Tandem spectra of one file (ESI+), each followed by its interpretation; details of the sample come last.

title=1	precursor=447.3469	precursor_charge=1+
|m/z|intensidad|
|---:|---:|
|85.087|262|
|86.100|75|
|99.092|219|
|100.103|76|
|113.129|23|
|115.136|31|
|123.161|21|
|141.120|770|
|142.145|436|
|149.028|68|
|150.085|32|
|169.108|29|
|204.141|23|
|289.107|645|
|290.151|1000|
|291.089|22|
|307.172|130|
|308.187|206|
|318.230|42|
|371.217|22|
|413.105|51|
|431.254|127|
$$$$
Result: Ion formula probably C28H47O4+. A better scan would help confirm this. Much of the strong signal is not assigned to this ion. Observed at 967 s.

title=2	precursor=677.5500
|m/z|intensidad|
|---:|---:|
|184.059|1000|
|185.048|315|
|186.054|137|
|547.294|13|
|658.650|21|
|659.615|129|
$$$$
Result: Ion formula probably C37H76N2O6P+. What was isolated is the M+2 isotope of that ion. Observed at 969 s.

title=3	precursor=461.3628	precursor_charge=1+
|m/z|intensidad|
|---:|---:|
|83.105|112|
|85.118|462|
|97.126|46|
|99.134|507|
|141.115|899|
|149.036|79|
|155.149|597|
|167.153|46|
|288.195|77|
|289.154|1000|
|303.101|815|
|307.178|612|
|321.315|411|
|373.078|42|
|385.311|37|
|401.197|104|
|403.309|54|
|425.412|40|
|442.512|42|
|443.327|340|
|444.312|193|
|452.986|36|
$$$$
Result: Ion formula probably C29H49O4+. A better scan would help confirm this. Much of the strong signal is not assigned to this ion. Observed at 973 s.

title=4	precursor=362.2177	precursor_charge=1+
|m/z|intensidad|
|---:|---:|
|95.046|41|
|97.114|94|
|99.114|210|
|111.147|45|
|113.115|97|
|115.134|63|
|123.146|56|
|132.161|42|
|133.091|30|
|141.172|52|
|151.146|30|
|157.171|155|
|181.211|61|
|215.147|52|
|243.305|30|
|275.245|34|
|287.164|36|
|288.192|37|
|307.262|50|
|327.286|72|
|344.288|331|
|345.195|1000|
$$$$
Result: Ion formula probably C17H32NO7+. A better scan would help confirm this. Observed at 977 s.

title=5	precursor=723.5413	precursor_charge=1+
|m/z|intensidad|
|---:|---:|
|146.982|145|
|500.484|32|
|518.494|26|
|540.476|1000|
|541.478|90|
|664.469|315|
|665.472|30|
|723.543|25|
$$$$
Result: A weak lead: SM 34:2;O2, C39H77N2O6P, [M+Na]+. Observed at 982 s.
Peak assignments: 146.982 C2H5NaO4P+ | 664.469 C36H68NNaO6P+ loss of C3H9N | 723.543 precursor

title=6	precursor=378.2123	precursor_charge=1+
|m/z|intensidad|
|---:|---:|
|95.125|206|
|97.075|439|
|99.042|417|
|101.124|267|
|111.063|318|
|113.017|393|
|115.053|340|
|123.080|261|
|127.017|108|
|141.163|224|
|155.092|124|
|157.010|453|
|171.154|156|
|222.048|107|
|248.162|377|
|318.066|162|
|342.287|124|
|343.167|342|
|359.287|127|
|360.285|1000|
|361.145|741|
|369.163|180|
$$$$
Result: Small ions: 155.092 C6H11N4O+, 141.163 C10H21+, 123.080 C8H11O+. Formula: undetermined. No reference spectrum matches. Observed at 989 s.

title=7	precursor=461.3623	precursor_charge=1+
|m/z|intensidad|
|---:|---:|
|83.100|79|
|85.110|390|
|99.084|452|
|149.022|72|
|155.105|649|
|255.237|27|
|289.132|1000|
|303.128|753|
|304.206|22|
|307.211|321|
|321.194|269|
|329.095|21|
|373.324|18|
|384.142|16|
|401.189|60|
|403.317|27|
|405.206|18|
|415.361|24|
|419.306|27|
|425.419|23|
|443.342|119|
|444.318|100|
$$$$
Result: Ion formula probably C29H49O4+. A better scan would help confirm this. Much of the strong signal is not assigned to this ion. Observed at 997 s.

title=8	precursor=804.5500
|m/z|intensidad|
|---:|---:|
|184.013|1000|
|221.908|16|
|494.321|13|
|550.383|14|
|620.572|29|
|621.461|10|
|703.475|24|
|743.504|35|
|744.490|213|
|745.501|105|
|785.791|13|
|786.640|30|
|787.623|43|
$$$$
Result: Ion C46H79NO8P+, likely [M+H]+ of C46H78NO8P; structure open. Class: Glycerophospholipids. A better scan would help confirm this. Observed at 1004 s.
Peak assignments: 745.501 C43H72NO7P+•

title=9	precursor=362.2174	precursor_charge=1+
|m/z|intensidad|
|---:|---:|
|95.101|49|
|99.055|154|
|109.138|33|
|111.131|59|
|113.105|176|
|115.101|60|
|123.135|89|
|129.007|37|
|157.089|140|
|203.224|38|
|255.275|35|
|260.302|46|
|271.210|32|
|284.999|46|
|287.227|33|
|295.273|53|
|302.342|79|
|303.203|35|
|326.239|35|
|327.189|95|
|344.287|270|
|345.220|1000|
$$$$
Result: Composition C17H32NO7+; not identified further. A better scan would help confirm this. Observed at 1006 s.

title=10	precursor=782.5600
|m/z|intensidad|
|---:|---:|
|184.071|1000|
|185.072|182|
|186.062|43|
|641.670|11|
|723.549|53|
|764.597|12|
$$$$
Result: Ion formula probably C44H79NO8P+. What was isolated is the M+2 isotope of that ion. Observed at 1018 s.

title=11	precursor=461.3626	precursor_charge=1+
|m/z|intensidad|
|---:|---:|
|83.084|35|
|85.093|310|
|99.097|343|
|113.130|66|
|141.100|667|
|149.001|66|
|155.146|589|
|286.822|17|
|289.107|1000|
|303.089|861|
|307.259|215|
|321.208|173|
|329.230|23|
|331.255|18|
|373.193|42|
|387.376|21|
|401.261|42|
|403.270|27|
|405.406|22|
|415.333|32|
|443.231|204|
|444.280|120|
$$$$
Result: Ion formula probably C29H49O4+. A better scan would help confirm this. Much of the strong signal is not assigned to this ion. Observed at 1019 s.

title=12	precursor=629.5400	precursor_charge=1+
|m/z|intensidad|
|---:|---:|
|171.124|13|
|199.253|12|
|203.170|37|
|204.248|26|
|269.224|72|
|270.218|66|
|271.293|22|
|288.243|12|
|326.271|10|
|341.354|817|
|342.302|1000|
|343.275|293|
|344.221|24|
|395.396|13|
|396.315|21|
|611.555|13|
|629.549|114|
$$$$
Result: Ion formula probably C41H71O4+. What was isolated is the M+2 isotope of that ion. Observed at 1028 s.

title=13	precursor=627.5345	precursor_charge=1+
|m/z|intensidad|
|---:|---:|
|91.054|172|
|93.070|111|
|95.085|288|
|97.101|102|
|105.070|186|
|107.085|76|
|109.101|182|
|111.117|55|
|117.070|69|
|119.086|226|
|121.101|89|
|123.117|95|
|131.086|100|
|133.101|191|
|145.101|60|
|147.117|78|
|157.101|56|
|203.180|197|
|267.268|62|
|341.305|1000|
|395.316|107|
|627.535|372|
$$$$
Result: Ion formula probably C41H71O4+. Observed at 1029 s.
Peak assignments: 91.054 C7H7+ | 93.070 C7H9+ | 95.085 C7H11+ | 97.101 C7H13+ | 105.070 C8H9+ | 107.085 C8H11+ | 109.101 C8H13+ | 111.117 C8H15+ | 117.070 C9H9+ | 119.086 C9H11+ | 121.101 C9H13+ | 123.117 C9H15+ | 131.086 C10H11+ | 133.101 C10H13+ | 145.101 C11H13+ | 147.117 C11H15+ | 157.101 C12H13+ | 203.180 C15H23+ | 267.268 C18H35O+ | 341.305 C21H41O3+ | 395.316 C24H43O4+ | 627.535 precursor

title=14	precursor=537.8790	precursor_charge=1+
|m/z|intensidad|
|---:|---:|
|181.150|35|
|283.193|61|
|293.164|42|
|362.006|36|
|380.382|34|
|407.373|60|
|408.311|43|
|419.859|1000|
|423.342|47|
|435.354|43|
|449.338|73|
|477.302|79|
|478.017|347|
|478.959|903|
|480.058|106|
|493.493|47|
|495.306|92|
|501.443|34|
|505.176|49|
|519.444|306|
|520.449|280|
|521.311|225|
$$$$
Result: Reads as inorganic or metal-containing ion. A better scan would help confirm this. Observed at 1038 s.

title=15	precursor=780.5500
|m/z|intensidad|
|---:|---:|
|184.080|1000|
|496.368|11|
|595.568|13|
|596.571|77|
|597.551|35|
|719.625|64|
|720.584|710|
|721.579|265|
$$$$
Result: Ion formula probably C44H79NO8P+. A better scan would help confirm this. Observed at 1060 s.

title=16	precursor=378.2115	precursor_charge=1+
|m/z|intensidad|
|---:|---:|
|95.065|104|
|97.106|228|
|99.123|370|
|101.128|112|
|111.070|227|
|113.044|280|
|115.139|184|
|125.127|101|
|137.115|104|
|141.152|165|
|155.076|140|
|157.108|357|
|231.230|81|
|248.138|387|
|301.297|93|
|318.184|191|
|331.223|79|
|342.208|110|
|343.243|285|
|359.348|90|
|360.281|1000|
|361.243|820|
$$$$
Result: Ion formula probably C17H32NO8+. A better scan would help confirm this. Observed at 1068 s.

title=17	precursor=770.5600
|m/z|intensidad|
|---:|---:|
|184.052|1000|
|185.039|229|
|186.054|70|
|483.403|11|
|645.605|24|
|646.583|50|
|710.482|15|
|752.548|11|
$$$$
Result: Ion formula probably C43H79NO8P+. What was isolated is the M+2 isotope of that ion. Observed at 1068 s.

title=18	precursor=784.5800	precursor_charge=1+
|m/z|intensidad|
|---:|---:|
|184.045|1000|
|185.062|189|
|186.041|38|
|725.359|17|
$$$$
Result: Ion formula probably C44H83NO8P+. A better scan would help confirm this. Observed at 1075 s.

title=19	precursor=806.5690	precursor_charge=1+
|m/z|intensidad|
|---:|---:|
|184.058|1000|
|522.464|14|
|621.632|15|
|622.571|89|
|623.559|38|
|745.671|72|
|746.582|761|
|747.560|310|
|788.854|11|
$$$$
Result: Ion formula probably C46H81NO8P+. Observed at 1077 s.

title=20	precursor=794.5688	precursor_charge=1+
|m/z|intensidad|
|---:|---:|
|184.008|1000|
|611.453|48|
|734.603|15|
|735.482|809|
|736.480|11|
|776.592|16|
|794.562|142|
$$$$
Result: Ion formula probably C45H81NO8P+. A better scan would help confirm this. Observed at 1081 s.

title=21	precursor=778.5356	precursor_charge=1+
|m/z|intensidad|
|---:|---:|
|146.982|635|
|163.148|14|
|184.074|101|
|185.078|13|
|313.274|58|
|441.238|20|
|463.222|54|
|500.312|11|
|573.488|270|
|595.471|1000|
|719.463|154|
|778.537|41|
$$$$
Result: Ion formula probably C42H78NNaO8P+. Observed at 1084 s.
Peak assignments: 146.982 C2H5NaO4P+ | 313.274 C19H37O3+ | 463.222 C23H37NaO6P+ | 719.463 C39H69NaO8P+ loss of C3H9N | 778.537 precursor

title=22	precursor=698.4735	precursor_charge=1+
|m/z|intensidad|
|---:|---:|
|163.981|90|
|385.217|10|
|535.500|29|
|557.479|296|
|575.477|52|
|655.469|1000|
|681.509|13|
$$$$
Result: Ion C36H70NNaO8P+, likely [M+Na]+ of C36H70NO8P; structure open. A better scan would help confirm this. Observed at 1091 s.
Peak assignments: 655.469 C35H69NaO7P+ loss of HNCO

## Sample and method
Organism: Homo sapiens
Instrument: LTQ Velos ETD
Clinical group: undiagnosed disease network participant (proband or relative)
Method: LC-MS/MS lipidomics positive mode
Material: blood plasma
Project: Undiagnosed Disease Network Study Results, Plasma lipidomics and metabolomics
